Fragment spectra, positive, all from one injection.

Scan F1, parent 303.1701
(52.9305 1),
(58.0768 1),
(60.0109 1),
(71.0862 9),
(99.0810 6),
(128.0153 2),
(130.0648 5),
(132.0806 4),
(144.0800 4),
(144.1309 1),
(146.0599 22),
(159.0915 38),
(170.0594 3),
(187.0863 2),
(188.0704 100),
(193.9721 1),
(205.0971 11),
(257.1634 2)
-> Likely formula C17H22N2O3 ([M+H]+, ion C17H23N2O3+). Class: Carboxylic acids and derivatives. (p = 1.00). RT 4.3 min.
Ranked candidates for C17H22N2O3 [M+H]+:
- 2-(hexanoylamino)-3-(1H-indol-3-yl)propanoic acid, CCCCCC(=O)NC(Cc1c[nH]c2ccccc12)C(=O)O (in silico): 9%
- 3-(1H-indol-3-yl)-2-(3-methylpentanoylamino)propanoic acid, CCC(C)CC(=O)NC(Cc1c[nH]c2ccccc12)C(=O)O: 8%
- CC(C)C(C)C(=O)NC(Cc1c[nH]c2ccccc12)C(=O)O: 7%
- not listed: 76%
Peak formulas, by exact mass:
- 71.0862 C5H11+
- 99.0810 C6H11O+
- 130.0648 C9H8N+
- 132.0806 C9H10N+
- 146.0599 C9H8NO+
- 159.0915 C10H11N2+
- 188.0704 C11H10NO2+
- 205.0971 C11H13N2O2+

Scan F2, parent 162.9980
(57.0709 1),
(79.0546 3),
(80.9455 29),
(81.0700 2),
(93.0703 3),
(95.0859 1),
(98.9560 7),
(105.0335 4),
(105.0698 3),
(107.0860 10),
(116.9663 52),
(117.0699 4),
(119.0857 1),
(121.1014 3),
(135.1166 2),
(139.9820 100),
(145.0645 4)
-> Likely inorganic or metal-containing ion. This scan alone may not settle the call. (p = 0.78). RT 4.0 min.

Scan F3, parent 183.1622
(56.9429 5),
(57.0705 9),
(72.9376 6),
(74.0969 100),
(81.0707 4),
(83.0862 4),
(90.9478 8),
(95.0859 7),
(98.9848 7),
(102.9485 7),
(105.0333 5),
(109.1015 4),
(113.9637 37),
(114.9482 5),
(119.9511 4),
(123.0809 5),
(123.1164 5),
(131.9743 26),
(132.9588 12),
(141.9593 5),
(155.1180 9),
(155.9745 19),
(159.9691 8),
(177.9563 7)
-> Small ions: 74.0969 C4H12N+. RT 4.1 min.

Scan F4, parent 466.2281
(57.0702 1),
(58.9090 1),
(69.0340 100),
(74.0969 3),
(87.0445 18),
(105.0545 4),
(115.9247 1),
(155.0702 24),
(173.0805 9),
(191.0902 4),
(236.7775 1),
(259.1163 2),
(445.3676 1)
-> Tentatively CC(O)CC(=O)OC(C)CC(=O)OC(C)CC(=O)OC(C)CC(=O)OC(C)CC(=O)O (C20H32O11, [M+NH4]+). Class: Carboxylic acids and derivatives. (p = 0.67). RT 4.0 min.
Ranked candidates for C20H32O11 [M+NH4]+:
- CC(O)CC(=O)OC(C)CC(=O)OC(C)CC(=O)OC(C)CC(=O)OC(C)CC(=O)O: 67%
- not listed: 33%
Peak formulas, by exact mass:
- 69.0340 C4H5O+
- 87.0445 C4H7O2+
- 105.0545 C4H9O3+
- 155.0702 C8H11O3+
- 173.0805 C8H13O4+

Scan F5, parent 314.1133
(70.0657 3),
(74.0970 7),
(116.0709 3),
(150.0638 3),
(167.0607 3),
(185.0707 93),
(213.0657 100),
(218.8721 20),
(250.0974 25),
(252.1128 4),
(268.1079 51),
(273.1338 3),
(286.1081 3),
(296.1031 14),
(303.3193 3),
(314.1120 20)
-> Tentatively CC(O)C(NC(=O)c1cc2c(cn1)[nH]c1ccccc12)C(=O)O (C16H15N3O4, [M+H]+). (p = 0.64). RT 4.0 min.
Ranked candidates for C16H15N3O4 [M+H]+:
- CC(O)C(NC(=O)c1cc2c(cn1)[nH]c1ccccc12)C(=O)O: 64%
- not listed: 36%
Peak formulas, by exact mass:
- 185.0707 C11H9N2O+
- 213.0657 C12H9N2O2+
- 250.0974 C15H12N3O+
- 252.1128 C15H14N3O+
- 268.1079 C15H14N3O2+
- 296.1031 C16H14N3O3+
- 314.1120 C16H16N3O4+ precursor

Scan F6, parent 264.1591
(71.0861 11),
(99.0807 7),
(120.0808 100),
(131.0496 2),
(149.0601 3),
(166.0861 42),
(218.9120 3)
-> Tentatively 2-(4-methylpentanoylamino)-3-phenylpropanoic acid, CC(C)CCC(=O)NC(Cc1ccccc1)C(=O)O or a related isomer (C15H21NO3, [M+H]+). Class: Carboxylic acids and derivatives. (p = 0.51). RT 4.3 min.
Ranked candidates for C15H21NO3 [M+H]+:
- Phe-C6:0, CCCCCC(=O)NC(Cc1ccccc1)C(=O)O: 10%
- 2-(4-methylpentanoylamino)-3-phenylpropanoic acid, CC(C)CCC(=O)NC(Cc1ccccc1)C(=O)O: 7%
- not listed: 83%
Peak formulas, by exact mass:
- 71.0861 C5H11+
- 99.0807 C6H11O+
- 120.0808 C8H10N+
- 166.0861 C9H12NO2+

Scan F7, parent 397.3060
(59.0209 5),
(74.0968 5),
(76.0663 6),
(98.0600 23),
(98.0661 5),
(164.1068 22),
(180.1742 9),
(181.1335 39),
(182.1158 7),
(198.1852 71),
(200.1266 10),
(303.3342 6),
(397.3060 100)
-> Ion formula probably C22H41N2O4+. (p = 0.64). RT 4.1 min.
Peak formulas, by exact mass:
- 74.0968 C4H12N+
- 98.0600 C5H8NO+
- 164.1068 C10H14NO+
- 180.1742 C12H22N+
- 181.1335 C10H17N2O+
- 198.1852 C12H24NO+
- 397.3060 C22H41N2O4+ precursor

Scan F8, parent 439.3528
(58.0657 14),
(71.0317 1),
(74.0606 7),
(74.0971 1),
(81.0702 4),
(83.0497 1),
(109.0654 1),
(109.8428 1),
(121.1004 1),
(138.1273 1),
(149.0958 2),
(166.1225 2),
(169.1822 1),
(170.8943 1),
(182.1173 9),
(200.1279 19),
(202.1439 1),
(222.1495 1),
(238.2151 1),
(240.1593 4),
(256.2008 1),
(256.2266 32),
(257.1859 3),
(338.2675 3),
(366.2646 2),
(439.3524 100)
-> Tentatively CC1(C)CC2(CC(C)(C)N1)OC1(CCCCCCCCCCC1)N(CC(O)CO)C2=O (C25H46N2O4, [M+H]+). Class: Azaspirodecane derivatives. (p = 0.62). RT 4.2 min.
Ranked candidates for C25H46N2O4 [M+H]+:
- CC1(C)CC2(CC(C)(C)N1)OC1(CCCCCCCCCCC1)N(CC(O)CO)C2=O: 62%
- not listed: 38%
Peak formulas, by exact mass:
- 58.0657 C3H8N+
- 74.0606 C3H8NO+
- 81.0702 C6H9+
- 83.0497 C5H7O+
- 138.1273 C9H16N+
- 149.0958 C10H13O+
- 166.1225 C10H16NO+
- 182.1173 C10H16NO2+
- 200.1279 C10H18NO3+
- 222.1495 C13H20NO2+
- 240.1593 C13H22NO3+
- 256.2266 C15H30NO2+
- 257.1859 C13H25N2O3+
- 366.2646 C21H36NO4+
- 439.3524 C25H47N2O4+ precursor

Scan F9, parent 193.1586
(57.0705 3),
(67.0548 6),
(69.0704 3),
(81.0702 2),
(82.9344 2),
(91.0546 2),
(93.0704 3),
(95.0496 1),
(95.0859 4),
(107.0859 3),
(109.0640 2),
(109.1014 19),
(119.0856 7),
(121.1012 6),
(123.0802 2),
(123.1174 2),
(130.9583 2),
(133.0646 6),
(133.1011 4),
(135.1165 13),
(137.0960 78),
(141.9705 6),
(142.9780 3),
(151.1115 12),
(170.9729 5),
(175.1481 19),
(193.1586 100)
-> Likely formula C13H20O ([M+H]+, ion C13H21O+). (p = 0.80). RT 4.0 min.
Ranked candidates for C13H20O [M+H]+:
- Ionone, CC(=O)C=CC1C(C)=CCCC1(C)C: 42%
- 3,5,5-trimethyl-6-(2-methylprop-1-enyl)cyclohex-3-en-1-one, CC(C)=CC1C(=O)CC(C)=CC1(C)C: 4%
- not listed: 54%
Peak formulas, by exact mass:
- 67.0548 C5H7+
- 69.0704 C5H9+
- 95.0859 C7H11+
- 109.1014 C8H13+
- 119.0856 C9H11+
- 121.1012 C9H13+
- 133.1011 C10H13+
- 135.1165 C10H15+
- 137.0960 C9H13O+
- 151.1115 C10H15O+
- 175.1481 C13H19+
- 193.1586 C13H21O+ precursor

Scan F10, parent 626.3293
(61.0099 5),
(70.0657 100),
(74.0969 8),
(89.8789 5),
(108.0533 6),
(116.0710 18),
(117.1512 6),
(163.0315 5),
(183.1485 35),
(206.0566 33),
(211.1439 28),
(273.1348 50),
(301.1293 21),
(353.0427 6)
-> Likely formula C31H43N7O7 ([M+H]+, ion C31H44N7O7+). (p = 0.81). RT 4.3 min.
Peak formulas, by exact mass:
- 70.0657 C4H8N+
- 74.0969 C4H12N+
- 116.0710 C5H10NO2+
- 183.1485 C10H19N2O+
- 206.0566 C9H8N3O3+
- 211.1439 C11H19N2O2+
- 273.1348 C14H17N4O2+
- 301.1293 C15H17N4O3+

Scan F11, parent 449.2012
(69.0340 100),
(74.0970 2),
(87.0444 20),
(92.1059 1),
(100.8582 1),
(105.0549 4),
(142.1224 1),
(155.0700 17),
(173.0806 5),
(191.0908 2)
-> Likely CC(O)CC(=O)OC(C)CC(=O)OC(C)CC(=O)OC(C)CC(=O)OC(C)CC(=O)O (C20H32O11, [M+H]+). Class: Carboxylic acids and derivatives. (p = 0.77). RT 4.0 min.
Ranked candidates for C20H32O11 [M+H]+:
- CC(O)CC(=O)OC(C)CC(=O)OC(C)CC(=O)OC(C)CC(=O)OC(C)CC(=O)O: 77%
- not listed: 23%
Peak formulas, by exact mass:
- 69.0340 C4H5O+
- 87.0444 C4H7O2+
- 105.0549 C4H9O3+
- 155.0700 C8H11O3+
- 173.0806 C8H13O4+

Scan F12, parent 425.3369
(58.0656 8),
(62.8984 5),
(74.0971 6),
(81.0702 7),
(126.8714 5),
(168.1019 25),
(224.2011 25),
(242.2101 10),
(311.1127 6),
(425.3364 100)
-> Small ions: 168.1019 C9H14NO2+, 81.0702 C6H9+. RT 4.2 min.

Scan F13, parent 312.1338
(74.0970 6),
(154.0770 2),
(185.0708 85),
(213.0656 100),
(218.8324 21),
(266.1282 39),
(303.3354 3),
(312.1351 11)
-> Likely CC(C)C(NC(=O)c1cc2c(cn1)[nH]c1ccccc12)C(=O)O (C17H17N3O3, [M+H]+). (p = 0.76). RT 4.0 min.
Ranked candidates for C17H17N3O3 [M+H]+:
- CC(C)C(NC(=O)c1cc2c(cn1)[nH]c1ccccc12)C(=O)O: 76%
- not listed: 24%
Peak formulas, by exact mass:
- 185.0708 C11H9N2O+
- 213.0656 C12H9N2O2+
- 266.1282 C16H16N3O+
- 312.1351 C17H18N3O3+ precursor

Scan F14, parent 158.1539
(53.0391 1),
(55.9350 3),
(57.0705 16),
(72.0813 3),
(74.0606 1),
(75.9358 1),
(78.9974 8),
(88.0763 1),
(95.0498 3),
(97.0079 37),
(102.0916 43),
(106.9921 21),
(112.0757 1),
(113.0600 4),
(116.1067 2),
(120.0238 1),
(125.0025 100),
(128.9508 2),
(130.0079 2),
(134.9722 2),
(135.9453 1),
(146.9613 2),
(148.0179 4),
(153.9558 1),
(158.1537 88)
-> Likely formula C9H19NO ([M+H]+, ion C9H20NO+). RT 4.3 min.

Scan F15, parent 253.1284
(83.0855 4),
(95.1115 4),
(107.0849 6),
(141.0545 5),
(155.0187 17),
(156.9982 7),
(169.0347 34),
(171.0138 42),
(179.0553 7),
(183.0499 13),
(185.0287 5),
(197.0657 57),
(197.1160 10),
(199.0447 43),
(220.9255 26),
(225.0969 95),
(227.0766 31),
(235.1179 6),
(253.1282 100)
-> Precursor loses C2H4 to 225.0969, C4H8 to 197.0657. RT 4.2 min.

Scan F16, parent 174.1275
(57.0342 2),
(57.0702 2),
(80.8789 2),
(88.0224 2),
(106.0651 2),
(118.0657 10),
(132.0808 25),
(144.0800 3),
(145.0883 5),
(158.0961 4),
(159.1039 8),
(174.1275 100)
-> Likely 2,2,4-Trimethyl-1,2-dihydroquinoline, CC1=CC(C)(C)Nc2ccccc21 (C12H15N, [M+H]+). Class: Quinolines and derivatives. (p = 0.86). RT 4.3 min.
Ranked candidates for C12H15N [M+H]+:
- 2,2,4-Trimethyl-1,2-dihydroquinoline, CC1=CC(C)(C)Nc2ccccc21: 86%
- not listed: 14%
Peak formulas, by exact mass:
- 57.0702 C4H9+
- 106.0651 C7H8N+
- 118.0657 C8H8N+
- 132.0808 C9H10N+
- 144.0800 C10H10N+
- 145.0883 C10H11N+•
- 158.0961 C11H12N+
- 159.1039 C11H13N+•
- 174.1275 C12H16N+ precursor

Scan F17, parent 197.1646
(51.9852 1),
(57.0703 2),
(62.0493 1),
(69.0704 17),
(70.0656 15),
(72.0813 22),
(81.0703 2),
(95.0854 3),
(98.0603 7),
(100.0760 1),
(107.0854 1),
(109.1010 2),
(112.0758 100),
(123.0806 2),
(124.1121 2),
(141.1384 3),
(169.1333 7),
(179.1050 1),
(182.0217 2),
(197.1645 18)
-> Likely formula C11H20N2O ([M+H]+, ion C11H21N2O+). (p = 0.70). RT 4.3 min.
Ranked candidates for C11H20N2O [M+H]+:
- di(piperidin-1-yl)methanone, O=C(N1CCCCC1)N1CCCCC1: 21%
- not listed: 79%
Peak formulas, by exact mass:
- 69.0704 C5H9+
- 70.0656 C4H8N+
- 72.0813 C4H10N+
- 98.0603 C5H8NO+
- 112.0758 C6H10NO+
- 169.1333 C9H17N2O+
- 197.1645 C11H21N2O+ precursor

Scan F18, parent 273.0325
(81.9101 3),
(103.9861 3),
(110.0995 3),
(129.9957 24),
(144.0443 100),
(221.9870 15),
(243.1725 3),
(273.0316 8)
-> Ion formula probably C13H9N2O3S+. (p = 0.79). RT 4.0 min.
Ranked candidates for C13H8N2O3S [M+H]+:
- Indolokine A5, O=C(O)c1csc(C(=O)c2c[nH]c3ccccc23)n1: 17%
- 1H-indole-3-carbonyl 1,3-thiazole-4-carboxylate, O=C(OC(=O)c1c[nH]c2ccccc12)c1cscn1: 3%
- not listed: 80%
Peak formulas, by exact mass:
- 129.9957 C4H4NO2S+
- 144.0443 C9H6NO+
- 273.0316 C13H9N2O3S+ precursor

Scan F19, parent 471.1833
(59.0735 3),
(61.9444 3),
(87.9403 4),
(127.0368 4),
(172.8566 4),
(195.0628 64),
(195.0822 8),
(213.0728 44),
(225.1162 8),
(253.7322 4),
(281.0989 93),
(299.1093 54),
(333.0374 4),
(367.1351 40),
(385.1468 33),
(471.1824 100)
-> Likely CC(O)CC(=O)OC(C)CC(=O)OC(C)CC(=O)OC(C)CC(=O)OC(C)CC(=O)O (C20H32O11, [M+Na]+). Class: Carboxylic acids and derivatives. (p = 0.78). RT 4.0 min.
Ranked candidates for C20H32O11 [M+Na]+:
- CC(O)CC(=O)OC(C)CC(=O)OC(C)CC(=O)OC(C)CC(=O)OC(C)CC(=O)O: 78%
- not listed: 22%
Peak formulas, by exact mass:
- 195.0628 C8H12NaO4+
- 213.0728 C8H14NaO5+
- 281.0989 C12H18NaO6+
- 299.1093 C12H20NaO7+
- 385.1468 C16H26NaO9+
- 471.1824 C20H32NaO11+ precursor

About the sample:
Organism: Bacillus subtilis
Acquired on: Q Exactive HF
Preparation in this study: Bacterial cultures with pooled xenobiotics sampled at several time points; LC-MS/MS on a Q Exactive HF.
This injection: method: Q Exactive HF; time: time point 0
Study: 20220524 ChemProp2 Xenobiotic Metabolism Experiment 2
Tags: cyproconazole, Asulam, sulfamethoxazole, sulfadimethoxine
